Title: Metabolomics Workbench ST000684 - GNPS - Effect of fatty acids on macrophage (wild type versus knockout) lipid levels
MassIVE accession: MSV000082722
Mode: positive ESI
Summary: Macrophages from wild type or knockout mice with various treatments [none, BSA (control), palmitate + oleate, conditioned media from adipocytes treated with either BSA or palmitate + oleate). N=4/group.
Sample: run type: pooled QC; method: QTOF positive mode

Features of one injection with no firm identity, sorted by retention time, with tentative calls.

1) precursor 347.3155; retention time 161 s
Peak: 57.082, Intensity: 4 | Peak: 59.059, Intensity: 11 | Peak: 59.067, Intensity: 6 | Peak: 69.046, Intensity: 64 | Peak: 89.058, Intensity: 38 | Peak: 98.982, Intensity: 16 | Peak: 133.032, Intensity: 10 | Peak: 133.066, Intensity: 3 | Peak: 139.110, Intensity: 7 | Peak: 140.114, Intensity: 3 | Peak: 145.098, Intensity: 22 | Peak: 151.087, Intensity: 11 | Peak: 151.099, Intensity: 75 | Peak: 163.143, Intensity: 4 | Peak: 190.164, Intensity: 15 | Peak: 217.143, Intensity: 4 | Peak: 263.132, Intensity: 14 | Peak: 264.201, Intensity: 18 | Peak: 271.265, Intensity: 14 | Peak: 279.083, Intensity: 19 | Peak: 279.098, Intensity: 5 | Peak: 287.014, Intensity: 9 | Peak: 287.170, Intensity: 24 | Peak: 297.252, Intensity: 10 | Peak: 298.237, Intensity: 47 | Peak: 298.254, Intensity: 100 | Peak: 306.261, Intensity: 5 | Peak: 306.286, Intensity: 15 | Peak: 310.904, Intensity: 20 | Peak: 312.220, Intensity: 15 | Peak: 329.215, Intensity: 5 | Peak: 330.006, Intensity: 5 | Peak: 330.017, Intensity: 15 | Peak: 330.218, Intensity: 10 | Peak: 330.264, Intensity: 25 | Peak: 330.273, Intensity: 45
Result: Best ion formula, uncertain: C20H43O4+. This scan alone may not settle the call.

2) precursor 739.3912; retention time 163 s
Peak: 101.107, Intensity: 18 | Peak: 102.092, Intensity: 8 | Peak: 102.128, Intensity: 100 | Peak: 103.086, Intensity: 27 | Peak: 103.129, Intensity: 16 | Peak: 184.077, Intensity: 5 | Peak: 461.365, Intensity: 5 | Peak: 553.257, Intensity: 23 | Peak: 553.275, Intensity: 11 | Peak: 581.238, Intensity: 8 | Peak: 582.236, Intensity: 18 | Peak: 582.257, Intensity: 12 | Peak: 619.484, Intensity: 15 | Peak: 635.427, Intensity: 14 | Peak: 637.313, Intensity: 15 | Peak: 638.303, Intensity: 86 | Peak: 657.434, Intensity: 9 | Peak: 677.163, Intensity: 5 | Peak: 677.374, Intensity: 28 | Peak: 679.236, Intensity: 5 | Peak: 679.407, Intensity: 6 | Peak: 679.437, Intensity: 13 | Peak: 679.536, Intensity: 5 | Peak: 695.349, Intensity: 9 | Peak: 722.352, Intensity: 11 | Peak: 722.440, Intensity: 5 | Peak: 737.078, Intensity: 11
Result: Fragments with one fitting formula: 103.086 C4H11N2O+, 102.128 C6H16N+, 102.092 C5H12NO+, 101.107 C5H13N2+. No confident formula. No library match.

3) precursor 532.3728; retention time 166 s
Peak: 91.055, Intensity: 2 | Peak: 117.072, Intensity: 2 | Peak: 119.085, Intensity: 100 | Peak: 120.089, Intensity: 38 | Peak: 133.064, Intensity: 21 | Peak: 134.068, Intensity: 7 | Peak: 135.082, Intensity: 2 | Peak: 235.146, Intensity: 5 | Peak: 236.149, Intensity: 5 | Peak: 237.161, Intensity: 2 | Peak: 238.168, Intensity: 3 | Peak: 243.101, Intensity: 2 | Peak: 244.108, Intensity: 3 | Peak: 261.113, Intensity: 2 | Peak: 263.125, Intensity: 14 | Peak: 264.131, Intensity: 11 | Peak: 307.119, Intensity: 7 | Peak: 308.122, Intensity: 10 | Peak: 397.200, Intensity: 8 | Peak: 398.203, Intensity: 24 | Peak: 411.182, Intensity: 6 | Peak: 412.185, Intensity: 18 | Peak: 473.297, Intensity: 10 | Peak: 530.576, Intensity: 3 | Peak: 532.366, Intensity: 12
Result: Likely formula C26H56NO6P ([M+Na]+, ion C26H56NNaO6P+). Class: Glycerophospholipids. This scan alone may not settle the call.
Peak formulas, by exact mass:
  m/z 119.085 C9H11+
  m/z 133.064 C9H9O+
  m/z 308.122 C10H24NNaO6P+
  m/z 473.297 C23H47NaO6P+ (C3H9N lost)

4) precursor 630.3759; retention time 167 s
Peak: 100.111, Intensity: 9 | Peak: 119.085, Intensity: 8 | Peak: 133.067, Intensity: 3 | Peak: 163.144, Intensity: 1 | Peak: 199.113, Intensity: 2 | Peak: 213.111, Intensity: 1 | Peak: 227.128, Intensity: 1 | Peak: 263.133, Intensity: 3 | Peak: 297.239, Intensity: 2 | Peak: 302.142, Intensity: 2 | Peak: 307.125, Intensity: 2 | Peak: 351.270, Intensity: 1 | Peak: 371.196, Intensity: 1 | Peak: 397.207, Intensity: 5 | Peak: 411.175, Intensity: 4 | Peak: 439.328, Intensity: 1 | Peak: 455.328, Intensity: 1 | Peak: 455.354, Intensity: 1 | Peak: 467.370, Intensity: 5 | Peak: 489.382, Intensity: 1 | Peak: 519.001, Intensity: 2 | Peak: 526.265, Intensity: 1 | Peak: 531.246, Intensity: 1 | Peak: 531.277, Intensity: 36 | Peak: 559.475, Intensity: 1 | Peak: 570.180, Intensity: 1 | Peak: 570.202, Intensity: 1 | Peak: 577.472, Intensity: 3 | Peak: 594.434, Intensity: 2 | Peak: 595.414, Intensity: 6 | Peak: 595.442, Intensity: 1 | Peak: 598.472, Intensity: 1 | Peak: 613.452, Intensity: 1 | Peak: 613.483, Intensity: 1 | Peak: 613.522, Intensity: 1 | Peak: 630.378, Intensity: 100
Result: Fragments with one fitting formula: 119.085 C9H11+, 100.111 C6H14N+. No confident formula. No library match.

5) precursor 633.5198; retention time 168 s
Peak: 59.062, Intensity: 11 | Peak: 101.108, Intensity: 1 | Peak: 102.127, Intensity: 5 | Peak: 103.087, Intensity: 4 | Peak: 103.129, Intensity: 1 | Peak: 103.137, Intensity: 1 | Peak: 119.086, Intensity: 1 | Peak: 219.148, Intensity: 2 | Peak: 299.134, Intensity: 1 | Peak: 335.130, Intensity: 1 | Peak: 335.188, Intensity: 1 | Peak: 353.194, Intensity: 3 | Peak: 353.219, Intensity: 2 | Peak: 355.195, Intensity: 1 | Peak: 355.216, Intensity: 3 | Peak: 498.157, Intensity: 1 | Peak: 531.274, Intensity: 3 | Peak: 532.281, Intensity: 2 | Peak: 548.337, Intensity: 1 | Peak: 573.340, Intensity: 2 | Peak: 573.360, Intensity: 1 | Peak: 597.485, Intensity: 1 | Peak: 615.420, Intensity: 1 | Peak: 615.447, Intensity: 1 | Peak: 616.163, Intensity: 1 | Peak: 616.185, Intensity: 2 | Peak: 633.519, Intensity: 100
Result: Fragments with one fitting formula: 119.086 C9H11+, 103.087 C4H11N2O+, 102.127 C6H16N+, 101.108 C5H13N2+. No confident formula. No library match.

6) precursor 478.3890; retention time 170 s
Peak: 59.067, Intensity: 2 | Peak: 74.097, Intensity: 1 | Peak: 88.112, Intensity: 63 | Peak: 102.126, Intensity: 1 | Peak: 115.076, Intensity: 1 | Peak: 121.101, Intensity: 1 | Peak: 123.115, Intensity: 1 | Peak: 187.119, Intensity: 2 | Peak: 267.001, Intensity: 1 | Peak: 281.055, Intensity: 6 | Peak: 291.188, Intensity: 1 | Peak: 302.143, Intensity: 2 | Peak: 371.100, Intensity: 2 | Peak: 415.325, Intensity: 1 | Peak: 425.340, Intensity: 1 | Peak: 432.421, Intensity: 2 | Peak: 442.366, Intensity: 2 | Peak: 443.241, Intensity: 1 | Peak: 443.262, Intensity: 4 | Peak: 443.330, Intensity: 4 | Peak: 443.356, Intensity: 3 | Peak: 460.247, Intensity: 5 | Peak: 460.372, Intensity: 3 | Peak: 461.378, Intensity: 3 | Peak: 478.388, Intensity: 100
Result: Best ion formula, uncertain: C29H52NO4+. This scan alone may not settle the call.
Peak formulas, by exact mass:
  m/z 88.112 C5H14N+
  m/z 478.388 precursor

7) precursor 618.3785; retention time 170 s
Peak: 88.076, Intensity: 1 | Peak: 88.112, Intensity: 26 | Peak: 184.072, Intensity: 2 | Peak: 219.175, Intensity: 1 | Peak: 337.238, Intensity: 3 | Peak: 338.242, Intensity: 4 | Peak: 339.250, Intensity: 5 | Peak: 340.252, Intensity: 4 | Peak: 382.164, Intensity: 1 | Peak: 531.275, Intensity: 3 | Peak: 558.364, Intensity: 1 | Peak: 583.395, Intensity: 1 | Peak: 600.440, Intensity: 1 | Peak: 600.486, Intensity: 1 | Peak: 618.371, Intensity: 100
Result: Fragments with one fitting formula: 88.112 C5H14N+, 88.076 C4H10NO+. No confident formula. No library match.

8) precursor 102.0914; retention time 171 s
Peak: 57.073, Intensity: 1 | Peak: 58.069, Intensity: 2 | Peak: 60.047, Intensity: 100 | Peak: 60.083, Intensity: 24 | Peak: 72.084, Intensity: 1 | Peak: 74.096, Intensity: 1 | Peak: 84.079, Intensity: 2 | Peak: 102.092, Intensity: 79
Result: Best ion formula, uncertain: C5H12NO+.

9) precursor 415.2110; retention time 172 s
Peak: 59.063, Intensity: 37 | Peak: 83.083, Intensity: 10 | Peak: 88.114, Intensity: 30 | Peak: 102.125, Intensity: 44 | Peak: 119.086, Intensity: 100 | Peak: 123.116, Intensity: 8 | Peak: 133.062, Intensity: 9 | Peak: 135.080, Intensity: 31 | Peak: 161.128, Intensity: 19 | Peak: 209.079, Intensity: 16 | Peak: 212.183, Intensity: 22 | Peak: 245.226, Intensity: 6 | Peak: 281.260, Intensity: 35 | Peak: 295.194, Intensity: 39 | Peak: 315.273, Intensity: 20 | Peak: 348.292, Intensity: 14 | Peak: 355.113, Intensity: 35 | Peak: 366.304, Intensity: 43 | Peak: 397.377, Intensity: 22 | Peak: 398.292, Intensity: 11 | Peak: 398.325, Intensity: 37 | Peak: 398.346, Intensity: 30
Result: Fragments with one fitting formula: 123.116 C9H15+, 119.086 C9H11+. No confident formula. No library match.

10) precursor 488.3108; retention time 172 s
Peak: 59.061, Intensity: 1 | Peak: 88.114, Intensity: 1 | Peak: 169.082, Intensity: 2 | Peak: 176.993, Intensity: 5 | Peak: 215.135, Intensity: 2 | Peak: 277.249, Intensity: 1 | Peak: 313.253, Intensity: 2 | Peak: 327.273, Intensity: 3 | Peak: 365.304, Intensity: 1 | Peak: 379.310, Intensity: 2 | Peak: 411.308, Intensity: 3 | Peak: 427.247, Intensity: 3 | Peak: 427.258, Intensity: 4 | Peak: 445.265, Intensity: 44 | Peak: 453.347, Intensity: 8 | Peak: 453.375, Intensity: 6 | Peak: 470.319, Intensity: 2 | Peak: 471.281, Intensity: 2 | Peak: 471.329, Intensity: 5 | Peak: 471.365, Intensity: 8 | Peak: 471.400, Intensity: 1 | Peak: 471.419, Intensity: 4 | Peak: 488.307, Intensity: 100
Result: Best ion formula, uncertain: C23H48NNaO6P+.

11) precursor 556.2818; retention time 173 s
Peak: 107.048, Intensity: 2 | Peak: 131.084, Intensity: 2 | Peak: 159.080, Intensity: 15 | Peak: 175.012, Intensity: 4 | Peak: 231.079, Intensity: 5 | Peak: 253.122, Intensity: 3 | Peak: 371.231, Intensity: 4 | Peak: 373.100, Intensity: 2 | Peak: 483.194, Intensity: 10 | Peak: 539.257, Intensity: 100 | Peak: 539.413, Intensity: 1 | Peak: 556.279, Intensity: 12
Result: No confident formula. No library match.

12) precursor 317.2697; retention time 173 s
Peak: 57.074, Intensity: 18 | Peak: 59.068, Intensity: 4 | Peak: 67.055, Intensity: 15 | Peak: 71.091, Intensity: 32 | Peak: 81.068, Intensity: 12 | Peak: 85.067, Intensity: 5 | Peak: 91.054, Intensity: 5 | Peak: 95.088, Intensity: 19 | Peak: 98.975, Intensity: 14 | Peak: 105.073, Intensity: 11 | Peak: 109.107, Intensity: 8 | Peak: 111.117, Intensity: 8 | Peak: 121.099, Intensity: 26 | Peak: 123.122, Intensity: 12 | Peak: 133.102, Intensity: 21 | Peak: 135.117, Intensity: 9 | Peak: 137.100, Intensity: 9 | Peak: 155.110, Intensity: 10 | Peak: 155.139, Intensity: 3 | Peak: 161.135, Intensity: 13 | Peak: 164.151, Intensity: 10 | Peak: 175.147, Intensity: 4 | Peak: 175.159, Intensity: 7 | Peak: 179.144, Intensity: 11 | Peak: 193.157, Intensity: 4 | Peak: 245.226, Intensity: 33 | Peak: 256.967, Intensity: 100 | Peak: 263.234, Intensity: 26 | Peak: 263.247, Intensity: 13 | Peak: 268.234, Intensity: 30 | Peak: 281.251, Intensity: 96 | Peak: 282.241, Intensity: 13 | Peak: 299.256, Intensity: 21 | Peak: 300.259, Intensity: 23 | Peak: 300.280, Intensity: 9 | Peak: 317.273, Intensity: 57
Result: Best ion formula, uncertain: C18H37O4+.

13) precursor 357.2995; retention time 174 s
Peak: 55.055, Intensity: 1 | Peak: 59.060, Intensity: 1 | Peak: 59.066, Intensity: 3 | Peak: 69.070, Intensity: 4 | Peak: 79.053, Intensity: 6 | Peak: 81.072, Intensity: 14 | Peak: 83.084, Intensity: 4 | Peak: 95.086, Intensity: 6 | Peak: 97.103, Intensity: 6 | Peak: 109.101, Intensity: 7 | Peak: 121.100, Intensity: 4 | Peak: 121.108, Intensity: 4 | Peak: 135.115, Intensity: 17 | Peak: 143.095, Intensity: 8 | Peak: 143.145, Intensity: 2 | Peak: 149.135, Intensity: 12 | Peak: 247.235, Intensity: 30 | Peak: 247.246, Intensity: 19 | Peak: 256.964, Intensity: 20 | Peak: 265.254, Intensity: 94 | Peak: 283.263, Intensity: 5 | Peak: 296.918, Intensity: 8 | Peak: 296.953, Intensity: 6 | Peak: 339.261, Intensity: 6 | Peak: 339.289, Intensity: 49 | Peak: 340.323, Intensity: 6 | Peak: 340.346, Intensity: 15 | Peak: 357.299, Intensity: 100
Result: Ion formula C21H41O4+; adduct and structure open. This scan alone may not settle the call.

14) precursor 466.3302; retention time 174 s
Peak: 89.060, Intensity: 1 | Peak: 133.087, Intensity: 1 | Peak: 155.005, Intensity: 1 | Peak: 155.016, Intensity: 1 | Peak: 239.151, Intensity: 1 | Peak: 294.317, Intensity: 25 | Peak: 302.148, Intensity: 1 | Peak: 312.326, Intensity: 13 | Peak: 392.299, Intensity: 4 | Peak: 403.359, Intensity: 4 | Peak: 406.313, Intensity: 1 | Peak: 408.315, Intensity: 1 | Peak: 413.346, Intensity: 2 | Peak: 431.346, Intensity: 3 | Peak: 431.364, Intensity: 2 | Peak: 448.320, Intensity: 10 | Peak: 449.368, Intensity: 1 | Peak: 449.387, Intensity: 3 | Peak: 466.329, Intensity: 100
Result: Best ion formula, uncertain: C23H49NO6P+. This ion alone may not settle the call.

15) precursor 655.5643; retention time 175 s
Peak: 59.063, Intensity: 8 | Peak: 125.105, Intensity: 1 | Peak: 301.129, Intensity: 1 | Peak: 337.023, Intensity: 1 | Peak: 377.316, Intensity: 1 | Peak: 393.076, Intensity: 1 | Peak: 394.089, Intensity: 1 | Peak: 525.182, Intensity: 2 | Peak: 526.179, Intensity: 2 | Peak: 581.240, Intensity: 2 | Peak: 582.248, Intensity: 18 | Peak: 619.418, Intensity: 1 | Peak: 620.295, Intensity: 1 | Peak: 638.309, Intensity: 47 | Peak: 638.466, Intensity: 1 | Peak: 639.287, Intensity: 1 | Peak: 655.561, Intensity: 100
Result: Best ion formula, uncertain: C38H75N2O6+. This ion alone may not settle the call.

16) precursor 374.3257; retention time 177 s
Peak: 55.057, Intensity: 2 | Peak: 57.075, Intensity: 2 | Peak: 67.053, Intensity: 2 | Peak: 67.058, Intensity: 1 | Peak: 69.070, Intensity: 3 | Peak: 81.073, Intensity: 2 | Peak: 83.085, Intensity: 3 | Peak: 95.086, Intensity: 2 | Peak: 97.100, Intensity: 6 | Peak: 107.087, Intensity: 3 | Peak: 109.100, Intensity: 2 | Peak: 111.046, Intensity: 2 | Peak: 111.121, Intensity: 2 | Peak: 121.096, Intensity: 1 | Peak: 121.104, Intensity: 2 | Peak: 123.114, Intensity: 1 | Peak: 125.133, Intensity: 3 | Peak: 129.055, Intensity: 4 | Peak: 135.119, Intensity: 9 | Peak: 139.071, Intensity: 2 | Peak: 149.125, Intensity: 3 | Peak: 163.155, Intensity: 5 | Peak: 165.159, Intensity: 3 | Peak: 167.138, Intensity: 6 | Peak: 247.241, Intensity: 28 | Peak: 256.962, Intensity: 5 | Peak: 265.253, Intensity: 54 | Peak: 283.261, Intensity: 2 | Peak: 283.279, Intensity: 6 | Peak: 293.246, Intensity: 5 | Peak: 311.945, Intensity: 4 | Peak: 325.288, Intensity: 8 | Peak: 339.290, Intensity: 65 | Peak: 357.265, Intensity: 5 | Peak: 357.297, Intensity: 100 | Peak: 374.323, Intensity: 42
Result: Best ion formula, uncertain: C21H44NO4+. This ion alone may not settle the call.
Peak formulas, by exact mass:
  m/z 97.100 C7H13+
  m/z 247.241 C18H31+
  m/z 265.253 C18H33O+
  m/z 293.246 C19H33O2+ (C2H11NO2 lost)
  m/z 339.290 C21H39O3+ (H2O + NH3 lost)
  m/z 374.323 precursor
